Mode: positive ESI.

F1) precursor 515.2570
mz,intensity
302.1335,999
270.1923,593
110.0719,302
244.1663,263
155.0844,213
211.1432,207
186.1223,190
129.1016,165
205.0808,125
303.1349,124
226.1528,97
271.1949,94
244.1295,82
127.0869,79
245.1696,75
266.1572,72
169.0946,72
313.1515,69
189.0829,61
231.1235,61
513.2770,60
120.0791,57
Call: Small ions: 155.0844 C12H11+, 129.1016 C6H13N2O+. No formula scored well. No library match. Retention 3.1 min.

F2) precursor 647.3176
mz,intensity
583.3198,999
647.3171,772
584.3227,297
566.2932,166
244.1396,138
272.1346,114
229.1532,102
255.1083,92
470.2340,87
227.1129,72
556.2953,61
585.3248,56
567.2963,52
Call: Best ion formula, uncertain: C26H47N8O9S+. Retention 3.4 min.

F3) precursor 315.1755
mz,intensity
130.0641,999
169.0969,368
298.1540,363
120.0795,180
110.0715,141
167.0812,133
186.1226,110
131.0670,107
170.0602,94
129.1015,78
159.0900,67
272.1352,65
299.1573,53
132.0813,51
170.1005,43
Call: No formula scored well. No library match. Retention 3.4 min.

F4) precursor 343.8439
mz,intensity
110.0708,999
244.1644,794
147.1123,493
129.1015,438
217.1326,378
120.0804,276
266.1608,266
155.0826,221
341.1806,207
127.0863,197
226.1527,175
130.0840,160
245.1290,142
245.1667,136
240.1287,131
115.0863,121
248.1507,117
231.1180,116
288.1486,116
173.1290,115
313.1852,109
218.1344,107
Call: Small ions: 129.1015 C6H13N2O+, 127.0863 C6H11N2O+, 120.0804 C8H10N+, 115.0863 C5H11N2O+, 110.0708 C5H8N3+. Possible markers: 120.0804 (phenylalanine immonium), 110.0708 (histidine immonium). No formula scored well. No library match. Retention 3.3 min.

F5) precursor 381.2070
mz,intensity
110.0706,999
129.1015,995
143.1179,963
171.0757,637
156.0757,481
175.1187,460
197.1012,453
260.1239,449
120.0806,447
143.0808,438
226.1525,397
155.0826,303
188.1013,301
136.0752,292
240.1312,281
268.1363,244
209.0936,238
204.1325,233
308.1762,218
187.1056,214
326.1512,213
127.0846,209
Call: Small ions: 171.0757 C7H11N2O3+, 156.0757 C6H10N3O2+, 143.1179 C7H15N2O+, 143.0808 C6H11N2O2+, 136.0752 C8H10NO+, 129.1015 C6H13N2O+, 120.0806 C8H10N+, 110.0706 C5H8N3+. Possible markers: 136.0752 (tyrosine immonium), 120.0806 (phenylalanine immonium), 110.0706 (histidine immonium). No formula scored well. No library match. Retention 3.5 min.

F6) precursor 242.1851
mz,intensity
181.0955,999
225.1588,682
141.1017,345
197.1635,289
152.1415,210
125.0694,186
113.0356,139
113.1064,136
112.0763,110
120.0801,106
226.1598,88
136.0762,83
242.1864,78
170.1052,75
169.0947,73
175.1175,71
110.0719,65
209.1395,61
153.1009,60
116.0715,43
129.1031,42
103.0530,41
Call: Neutral losses: NH3 to 225.1588, CH3NO to 197.1635. Formula candidates: C12H24N3O2+ 0.83. If right, neutral C12H23N3O2, [M+H]+. Assuming C12H24N3O2+: peaks explained: 225.1588 C12H21N2O2+, 197.1635 C11H21N2O+, 153.1009 C8H13N2O+, 141.1017 C7H13N2O+, 125.0694 C6H9N2O+, 120.0801 C8H10N+, 113.1064 C6H13N2+, 103.0530 C8H7+. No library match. Retention 3.1 min.

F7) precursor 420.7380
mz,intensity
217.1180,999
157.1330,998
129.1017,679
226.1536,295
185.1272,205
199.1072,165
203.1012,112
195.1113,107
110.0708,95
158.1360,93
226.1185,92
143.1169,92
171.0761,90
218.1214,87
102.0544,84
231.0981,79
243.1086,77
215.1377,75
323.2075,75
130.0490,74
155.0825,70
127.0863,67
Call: Small ions: 157.1330 C8H17N2O+, 130.0490 C5H8NO3+, 129.1017 C6H13N2O+, 127.0863 C6H11N2O+, 110.0708 C5H8N3+, 102.0544 C4H8NO2+. No formula scored well. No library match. Retention 3.6 min.

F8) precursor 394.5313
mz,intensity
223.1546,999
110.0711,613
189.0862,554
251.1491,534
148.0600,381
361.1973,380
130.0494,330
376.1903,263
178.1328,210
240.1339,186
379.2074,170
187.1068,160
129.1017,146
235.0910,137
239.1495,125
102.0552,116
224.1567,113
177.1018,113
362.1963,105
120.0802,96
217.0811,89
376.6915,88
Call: Small ions: 130.0494 C5H8NO3+, 129.1017 C6H13N2O+, 120.0802 C8H10N+. No formula scored well. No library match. Retention 3.5 min.

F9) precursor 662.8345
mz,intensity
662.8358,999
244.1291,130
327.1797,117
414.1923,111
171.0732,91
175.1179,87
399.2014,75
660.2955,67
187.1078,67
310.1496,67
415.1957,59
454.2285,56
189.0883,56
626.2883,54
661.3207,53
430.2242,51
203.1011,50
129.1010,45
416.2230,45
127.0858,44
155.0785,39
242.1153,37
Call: Small ions: 127.0858 C6H11N2O+. No formula scored well. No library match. Retention 3.5 min.

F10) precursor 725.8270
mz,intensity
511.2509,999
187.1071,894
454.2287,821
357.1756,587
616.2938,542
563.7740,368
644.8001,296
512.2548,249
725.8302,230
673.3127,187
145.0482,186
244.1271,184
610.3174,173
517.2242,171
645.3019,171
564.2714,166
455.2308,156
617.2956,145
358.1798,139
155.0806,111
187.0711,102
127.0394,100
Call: Neutral losses: C6H10O5 to 563.7740. Small ions: 155.0806 C7H11N2O2+. No formula scored well. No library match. Retention 3.5 min.

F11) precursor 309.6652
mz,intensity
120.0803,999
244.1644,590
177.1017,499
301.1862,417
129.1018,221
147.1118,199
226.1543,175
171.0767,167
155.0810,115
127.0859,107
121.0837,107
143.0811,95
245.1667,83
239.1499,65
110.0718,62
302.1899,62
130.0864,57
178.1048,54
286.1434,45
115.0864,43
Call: No formula scored well. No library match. Retention 3.6 min.

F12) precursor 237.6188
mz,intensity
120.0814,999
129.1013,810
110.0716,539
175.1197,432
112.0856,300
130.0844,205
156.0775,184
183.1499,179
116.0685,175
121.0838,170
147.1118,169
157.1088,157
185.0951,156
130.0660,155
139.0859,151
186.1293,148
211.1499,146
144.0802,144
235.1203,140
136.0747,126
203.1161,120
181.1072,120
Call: No formula scored well. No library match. Retention 3.5 min.

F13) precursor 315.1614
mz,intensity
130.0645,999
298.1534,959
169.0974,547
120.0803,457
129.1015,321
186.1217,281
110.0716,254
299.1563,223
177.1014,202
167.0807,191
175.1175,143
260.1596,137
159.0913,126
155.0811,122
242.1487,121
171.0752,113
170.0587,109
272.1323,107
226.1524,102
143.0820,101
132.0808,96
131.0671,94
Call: Small ions: 159.0913 C10H11N2+, 132.0808 C9H10N+, 130.0645 C9H8N+, 129.1015 C6H13N2O+, 120.0803 C8H10N+. Possible markers: 130.0645 (indole methylene), 120.0803 (phenylalanine immonium). No formula scored well. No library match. Retention 3.4 min.

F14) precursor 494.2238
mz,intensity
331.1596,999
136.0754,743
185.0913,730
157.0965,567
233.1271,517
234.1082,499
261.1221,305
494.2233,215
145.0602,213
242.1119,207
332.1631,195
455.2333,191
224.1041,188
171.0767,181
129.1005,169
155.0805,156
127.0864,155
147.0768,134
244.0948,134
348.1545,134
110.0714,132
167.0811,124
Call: Tentatively CC(NC(=O)CNC(=O)C(CO)NC(=O)C1CCCN1C(=O)C(N)Cc1ccc(O)cc1)C(=O)O or a related isomer (C22H31N5O8, [M+H]+). Retention 3.4 min.
Structure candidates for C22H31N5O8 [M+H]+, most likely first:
- CC(NC(=O)CNC(=O)C(CO)NC(=O)C1CCCN1C(=O)C(N)Cc1ccc(O)cc1)C(=O)O, p=0.69
- not listed, p=0.31
Peak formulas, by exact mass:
- 494.2233 precursor
- 348.1545 C17H22N3O5+ loss of C5H10N2O3
- 331.1596 C13H23N4O6+ loss of C9H9NO2
- 261.1221 C14H17N2O3+
- 244.0948 C14H14NO3+
- 242.1119 C10H16N3O4+
- 233.1271 C13H17N2O2+
- 185.0913 C8H13N2O3+
- 167.0811 C8H11N2O2+
- 157.0965 C7H13N2O2+
- 155.0805 C7H11N2O2+
- 145.0602 C5H9N2O3+
- 136.0754 C8H10NO+
- 127.0864 C6H11N2O+
- 110.0714 C5H8N3+

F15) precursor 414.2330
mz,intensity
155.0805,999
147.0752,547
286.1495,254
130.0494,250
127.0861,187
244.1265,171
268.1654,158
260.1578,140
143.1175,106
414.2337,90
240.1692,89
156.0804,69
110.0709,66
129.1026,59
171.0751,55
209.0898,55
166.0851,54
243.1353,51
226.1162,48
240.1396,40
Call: Tentatively CC(C)CC(NC(=O)CNC(=O)C1CCCN1)C(=O)NC(CCC(N)=O)C(=O)O or a related isomer (C18H31N5O6, [M+H]+). Class: Polypeptides. Retention 3.2 min.
Structure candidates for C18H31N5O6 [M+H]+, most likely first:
- CC(C)CC(NC(=O)CNC(=O)C1CCCN1)C(=O)NC(CCC(N)=O)C(=O)O, p=0.19
- CCC(C)C(NC(=O)CNC(=O)C1CCCN1)C(=O)NC(CCC(N)=O)C(=O)O (in silico), p=0.05
- not listed, p=0.76
Peak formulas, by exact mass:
- 414.2337 precursor
- 286.1495 C11H20N5O4+ loss of C7H12O2
- 240.1692 C12H22N3O2+ loss of C6H10N2O4
- 171.0751 C7H11N2O3+
- 166.0851 C9H12NO2+
- 156.0804 C11H10N+
- 155.0805 C7H11N2O2+
- 147.0752 C5H11N2O3+
- 143.1175 C7H15N2O+
- 130.0494 C5H8NO3+
- 127.0861 C6H11N2O+
- 110.0709 C5H8N3+

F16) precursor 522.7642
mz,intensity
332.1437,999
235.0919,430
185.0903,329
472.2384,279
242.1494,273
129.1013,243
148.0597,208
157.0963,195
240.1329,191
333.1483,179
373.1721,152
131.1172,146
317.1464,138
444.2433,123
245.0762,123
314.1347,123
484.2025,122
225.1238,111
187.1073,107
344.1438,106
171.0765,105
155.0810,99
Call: Small ions: 157.0963 C7H13N2O2+, 155.0810 C7H11N2O2+, 131.1172 C6H15N2O+. No formula scored well. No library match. Retention 3.6 min.

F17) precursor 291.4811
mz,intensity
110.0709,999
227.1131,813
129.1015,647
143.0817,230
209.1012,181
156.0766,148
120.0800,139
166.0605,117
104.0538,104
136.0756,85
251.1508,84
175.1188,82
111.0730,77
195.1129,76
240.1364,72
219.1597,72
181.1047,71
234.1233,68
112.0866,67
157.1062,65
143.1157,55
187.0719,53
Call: No formula scored well. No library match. Retention 3.5 min.

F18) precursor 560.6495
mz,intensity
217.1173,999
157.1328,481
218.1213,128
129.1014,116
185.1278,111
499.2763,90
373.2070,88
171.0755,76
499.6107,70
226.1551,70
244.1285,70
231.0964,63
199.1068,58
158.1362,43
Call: Small ions: 171.0755 C7H11N2O3+, 157.1328 C8H17N2O+. No formula scored well. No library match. Retention 3.6 min.

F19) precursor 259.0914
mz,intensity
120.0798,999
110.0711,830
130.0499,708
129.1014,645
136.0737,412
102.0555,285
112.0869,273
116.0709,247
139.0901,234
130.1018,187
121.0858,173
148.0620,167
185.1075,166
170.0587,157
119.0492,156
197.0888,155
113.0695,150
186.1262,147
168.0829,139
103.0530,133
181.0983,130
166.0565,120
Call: Composition C10H15N2O6+; not identified further. This scan alone may not settle the call. Retention 3.3 min.
Peak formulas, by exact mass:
- 148.0620 C8H8N2O+•
- 130.0499 C5H8NO3+ loss of C5H7NO3
- 129.1014 C6H13N2O+ loss of C4H2O5
- 120.0798 C8H10N+ loss of C2H5NO6
- 119.0492 C8H7O+ loss of C2H8N2O5
- 116.0709 C5H10NO2+ loss of C5H5NO4
- 113.0695 C5H9N2O+ loss of C5H6O5
- 103.0530 C8H7+ loss of C2H8N2O6

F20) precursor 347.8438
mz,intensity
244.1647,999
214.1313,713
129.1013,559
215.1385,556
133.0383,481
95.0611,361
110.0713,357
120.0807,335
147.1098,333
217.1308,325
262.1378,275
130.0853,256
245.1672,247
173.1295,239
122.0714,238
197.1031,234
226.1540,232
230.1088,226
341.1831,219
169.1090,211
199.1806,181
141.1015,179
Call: Small ions: 141.1015 C7H13N2O+, 120.0807 C8H10N+. Possible markers: 120.0807 (phenylalanine immonium). No formula scored well. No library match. Retention 3.3 min.

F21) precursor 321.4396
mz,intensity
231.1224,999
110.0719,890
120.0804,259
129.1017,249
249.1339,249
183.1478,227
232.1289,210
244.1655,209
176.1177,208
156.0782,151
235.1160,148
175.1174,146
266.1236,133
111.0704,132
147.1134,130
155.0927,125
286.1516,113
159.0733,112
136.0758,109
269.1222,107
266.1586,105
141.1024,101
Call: Small ions: 120.0804 C8H10N+. Possible markers: 120.0804 (phenylalanine immonium). No formula scored well. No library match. Retention 3.3 min.

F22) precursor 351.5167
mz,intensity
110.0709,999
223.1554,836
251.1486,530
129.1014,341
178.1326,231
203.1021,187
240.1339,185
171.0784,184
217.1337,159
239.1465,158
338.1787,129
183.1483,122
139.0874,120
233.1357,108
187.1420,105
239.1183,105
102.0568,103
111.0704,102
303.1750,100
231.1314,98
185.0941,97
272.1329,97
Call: Small ions: 129.1014 C6H13N2O+. No formula scored well. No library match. Retention 3.2 min.

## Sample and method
Sample origin: Cutibacterium acnes
Acquired on: maXis
Sample: treatment: monoculture; setting: anaerobic culture; material: culture supernatant XAD16 extract; method: C18 reversed phase, ESI positive, maXis Q-TOF; medium: BHI liquid medium; strain: KPA171202
Project: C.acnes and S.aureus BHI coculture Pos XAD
